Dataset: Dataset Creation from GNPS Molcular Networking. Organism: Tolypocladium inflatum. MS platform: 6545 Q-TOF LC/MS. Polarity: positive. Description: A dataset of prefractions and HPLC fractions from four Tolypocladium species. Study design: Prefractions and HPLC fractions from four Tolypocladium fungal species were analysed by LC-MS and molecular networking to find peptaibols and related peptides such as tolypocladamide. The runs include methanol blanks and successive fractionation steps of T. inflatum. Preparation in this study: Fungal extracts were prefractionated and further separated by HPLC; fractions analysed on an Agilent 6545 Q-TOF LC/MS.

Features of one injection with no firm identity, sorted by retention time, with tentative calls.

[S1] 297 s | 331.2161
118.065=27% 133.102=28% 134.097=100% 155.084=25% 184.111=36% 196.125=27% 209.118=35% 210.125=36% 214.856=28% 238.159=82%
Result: Likely formula C23H26N2 ([M+H]+, ion C23H27N2+). Confidence 0.85.
Chance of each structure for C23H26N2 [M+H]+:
- Leucomalachite green, CN(C)c1ccc(C(c2ccccc2)c2ccc(N(C)C)cc2)cc1, p=0.09
- Cc1cc(C(c2ccccc2)c2cc(C)c(N)cc2C)c(C)cc1N, p=0.03
- none of these, p=0.88
Peak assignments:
- 118.065 = C8H8N+
- 134.097 = C9H12N+
- 196.125 = C15H16+•
- 238.159 = C17H20N+ loss of C6H7N

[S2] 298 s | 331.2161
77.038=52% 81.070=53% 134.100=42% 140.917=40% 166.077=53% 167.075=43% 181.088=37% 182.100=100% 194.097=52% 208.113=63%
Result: Ion formula probably C23H27N2+.

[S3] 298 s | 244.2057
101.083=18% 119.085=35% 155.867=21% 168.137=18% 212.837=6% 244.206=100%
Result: Composition C17H26N+; not identified further.

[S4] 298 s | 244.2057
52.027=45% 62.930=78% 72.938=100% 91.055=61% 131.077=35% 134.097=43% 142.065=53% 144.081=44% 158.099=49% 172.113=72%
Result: Ion formula probably C17H26N+. This scan alone may not settle the call. Some main peaks are unassigned, so the spectrum may be mixed.

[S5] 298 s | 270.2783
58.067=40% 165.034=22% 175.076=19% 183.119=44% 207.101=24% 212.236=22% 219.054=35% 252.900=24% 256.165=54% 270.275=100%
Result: Unknown.

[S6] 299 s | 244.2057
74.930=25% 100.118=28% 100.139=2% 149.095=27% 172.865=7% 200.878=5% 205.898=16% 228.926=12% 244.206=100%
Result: Composition C17H26N+; not identified further. This scan alone may not settle the call. Some main peaks are unassigned, so the spectrum may be mixed.

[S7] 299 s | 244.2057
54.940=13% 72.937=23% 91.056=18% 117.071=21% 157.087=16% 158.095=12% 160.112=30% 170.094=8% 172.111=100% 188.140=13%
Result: Likely formula C17H25N ([M+H]+, ion C17H26N+). Confidence 0.81.
Chance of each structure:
- Phencyclidine, c1ccc(C2(N3CCCCC3)CCCCC2)cc1 as [M+H]+, p=0.11
- 9-butyl-1,2,3,4,5,6,7,8-octahydroacridine, CCCCc1c2c(nc3c1CCCC3)CCCC2 as [M+H]+, p=0.06
- 1-hexyl-2,3,3-trimethylindol-1-ium, CCCCCC[N+]1=C(C)C(C)(C)c2ccccc21 as [M]+, p=0.04
- C=CC(=CC)N(c1ccc(C)cc1C)C(C)CC as [M+H]+, p=0.03
- none of these, p=0.76
Peak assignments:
- 158.095 = C11H12N+ loss of C6H14
- 160.112 = C11H14N+ loss of C6H12
- 172.111 = C12H14N+ loss of C5H12

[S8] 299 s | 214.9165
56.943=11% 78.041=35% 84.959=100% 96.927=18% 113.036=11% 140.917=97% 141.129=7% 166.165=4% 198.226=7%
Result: Reads as inorganic or metal-containing ion. Confidence 0.80.

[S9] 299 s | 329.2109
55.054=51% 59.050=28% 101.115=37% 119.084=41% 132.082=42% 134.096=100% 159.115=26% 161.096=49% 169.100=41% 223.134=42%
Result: Likely formula C21H28O3 ([M+H]+, ion C21H29O3+).

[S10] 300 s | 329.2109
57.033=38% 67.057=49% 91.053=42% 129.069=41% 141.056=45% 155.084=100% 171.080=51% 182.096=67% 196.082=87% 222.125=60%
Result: Ion formula probably C21H29O3+. Confidence 0.68.
Chance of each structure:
- C=CCCC=CC#CC#CCCCCCCC1C(=O)OC(C)C1O as [M+H]+, p=0.06
- CCCCCC(=O)C=CC1(O)CC(O)C=C1CC=CCCCC(=O)OC as [M+H-2H2O]+, p=0.05
- none of these, p=0.89
Peak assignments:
- 57.033 = C3H5O+
- 91.053 = C7H7+
- 155.084 = C12H11+
- 171.080 = C12H11O+
- 222.125 = C13H18O3+•

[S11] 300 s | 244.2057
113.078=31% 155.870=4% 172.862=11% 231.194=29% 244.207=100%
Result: Composition C17H26N+; not identified further. This scan alone may not settle the call.

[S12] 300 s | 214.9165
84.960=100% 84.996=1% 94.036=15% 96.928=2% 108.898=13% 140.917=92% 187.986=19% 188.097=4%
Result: Reads as inorganic or metal-containing ion. Confidence 0.80.

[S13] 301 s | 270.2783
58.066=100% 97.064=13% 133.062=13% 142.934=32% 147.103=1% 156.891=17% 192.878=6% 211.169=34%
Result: Composition C17H36NO+; not identified further. This scan alone may not settle the call. Confidence 0.98.
Peak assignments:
- 58.066 = C3H8N+
- 97.064 = C6H9O+

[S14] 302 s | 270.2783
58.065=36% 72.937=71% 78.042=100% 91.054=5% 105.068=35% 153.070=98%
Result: Composition C17H36NO+; not identified further. This scan alone may not settle the call. Some main peaks are unassigned, so the spectrum may be mixed.

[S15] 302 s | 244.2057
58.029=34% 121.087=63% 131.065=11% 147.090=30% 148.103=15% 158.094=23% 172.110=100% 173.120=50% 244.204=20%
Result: Ion formula probably C17H26N+. This scan alone may not settle the call. Some main peaks are unassigned, so the spectrum may be mixed.

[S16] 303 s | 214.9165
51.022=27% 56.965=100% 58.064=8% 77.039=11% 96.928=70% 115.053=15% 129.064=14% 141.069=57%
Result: Ion formula probably C3H2Cl2N2O3P+. This scan alone may not settle the call. Some main peaks are unassigned, so the spectrum may be mixed.

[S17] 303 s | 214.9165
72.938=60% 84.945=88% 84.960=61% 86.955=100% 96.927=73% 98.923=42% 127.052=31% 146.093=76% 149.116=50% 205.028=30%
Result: Ion formula probably C3H2Cl2N2O3P+. This scan alone may not settle the call. Some main peaks are unassigned, so the spectrum may be mixed.

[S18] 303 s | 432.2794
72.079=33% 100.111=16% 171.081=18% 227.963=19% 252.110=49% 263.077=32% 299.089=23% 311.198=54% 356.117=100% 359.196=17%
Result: Ion formula probably C18H42NO10+. This scan alone may not settle the call. Some main peaks are unassigned, so the spectrum may be mixed.

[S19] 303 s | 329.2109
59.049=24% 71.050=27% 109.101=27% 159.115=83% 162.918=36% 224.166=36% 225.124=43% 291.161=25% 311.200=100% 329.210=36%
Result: Likely formula C21H28O3 ([M+H]+, ion C21H29O3+).

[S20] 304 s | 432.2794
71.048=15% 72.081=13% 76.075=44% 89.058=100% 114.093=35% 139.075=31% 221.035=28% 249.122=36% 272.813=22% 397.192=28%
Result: Ion formula probably C18H42NO10+. This scan alone may not settle the call. Some main peaks are unassigned, so the spectrum may be mixed.

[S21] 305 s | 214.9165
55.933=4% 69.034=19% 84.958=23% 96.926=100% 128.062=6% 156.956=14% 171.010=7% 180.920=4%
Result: Reads as inorganic or metal-containing ion. Confidence 0.65.

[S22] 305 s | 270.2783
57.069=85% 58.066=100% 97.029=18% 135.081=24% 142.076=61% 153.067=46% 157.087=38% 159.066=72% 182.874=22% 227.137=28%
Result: Ion formula probably C17H36NO+. Some main peaks are unassigned, so the spectrum may be mixed.

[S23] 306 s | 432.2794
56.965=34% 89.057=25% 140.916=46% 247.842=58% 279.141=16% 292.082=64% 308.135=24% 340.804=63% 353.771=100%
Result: Ion formula probably C18H42NO10+. This scan alone may not settle the call. Some main peaks are unassigned, so the spectrum may be mixed.

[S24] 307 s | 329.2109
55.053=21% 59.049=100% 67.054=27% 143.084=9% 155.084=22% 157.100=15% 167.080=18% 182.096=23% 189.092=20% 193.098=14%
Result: Ion formula probably C21H29O3+. Confidence 0.73.
Peak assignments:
- 55.053 = C4H7+
- 59.049 = C3H7O+
- 67.054 = C5H7+
- 143.084 = C11H11+
- 157.100 = C12H13+

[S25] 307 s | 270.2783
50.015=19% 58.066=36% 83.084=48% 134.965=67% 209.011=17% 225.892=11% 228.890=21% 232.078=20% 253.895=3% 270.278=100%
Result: Ion formula probably C17H36NO+. This scan alone may not settle the call.

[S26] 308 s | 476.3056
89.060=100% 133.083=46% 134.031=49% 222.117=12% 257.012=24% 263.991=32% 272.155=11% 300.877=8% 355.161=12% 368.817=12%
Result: Likely decaethylene glycol, OCCOCCOCCOCCOCCOCCOCCOCCOCCOCCO (C20H42O11, [M+NH4]+). Some main peaks are unassigned, so the spectrum may be mixed.

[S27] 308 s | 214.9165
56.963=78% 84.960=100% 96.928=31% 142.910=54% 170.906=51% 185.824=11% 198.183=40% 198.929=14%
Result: Reads as inorganic or metal-containing ion. Confidence 0.65.

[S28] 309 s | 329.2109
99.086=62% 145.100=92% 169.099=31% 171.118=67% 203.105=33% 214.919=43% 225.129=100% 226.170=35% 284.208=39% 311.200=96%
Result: Composition C21H29O3+; not identified further.

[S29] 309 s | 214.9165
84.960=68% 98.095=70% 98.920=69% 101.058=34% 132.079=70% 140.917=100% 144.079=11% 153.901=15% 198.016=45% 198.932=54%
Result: Ion formula probably C3H2Cl2N2O3P+. This scan alone may not settle the call. Some main peaks are unassigned, so the spectrum may be mixed.

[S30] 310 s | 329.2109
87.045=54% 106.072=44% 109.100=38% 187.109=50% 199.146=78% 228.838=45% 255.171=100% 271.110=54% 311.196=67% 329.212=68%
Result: Ion formula probably C21H29O3+. Some main peaks are unassigned, so the spectrum may be mixed.
